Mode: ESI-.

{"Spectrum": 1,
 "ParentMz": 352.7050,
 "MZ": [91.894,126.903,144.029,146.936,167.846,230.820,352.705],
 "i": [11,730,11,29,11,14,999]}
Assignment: Reads as inorganic or metal-containing ion. It comes off at 1069 s. CE 25.

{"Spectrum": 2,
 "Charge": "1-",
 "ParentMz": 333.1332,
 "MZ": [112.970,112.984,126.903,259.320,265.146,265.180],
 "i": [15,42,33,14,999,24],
 "ann": ["","C2H2NaO4-","","","C12H25O4S- (CHNaO2 lost)",""]}
Assignment: [M-H+HCOONa]- of C12H26O4S; a weak lead is Dodecyl sulfate, CCCCCCCCCCCCOS(=O)(=O)O or something close to it. This ion alone may not settle the call. It comes off at 1070 s. CE 25.

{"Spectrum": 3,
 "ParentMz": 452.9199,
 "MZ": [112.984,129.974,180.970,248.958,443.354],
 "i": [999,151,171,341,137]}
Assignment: Reads as inorganic or metal-containing ion. It comes off at 1070 s. CE 25.

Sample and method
Organism or sample type: Mus musculus
Acquired on: Thermo Q Exactive Plus Orbitrap
Preparation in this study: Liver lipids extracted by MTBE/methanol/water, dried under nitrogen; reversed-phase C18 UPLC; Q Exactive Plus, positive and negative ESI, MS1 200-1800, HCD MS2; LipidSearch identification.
Run details: genotype: wild type; time: 16 weeks; method: negative mode, reversed phase C18; material: liver; treatment: normal diet
Dataset: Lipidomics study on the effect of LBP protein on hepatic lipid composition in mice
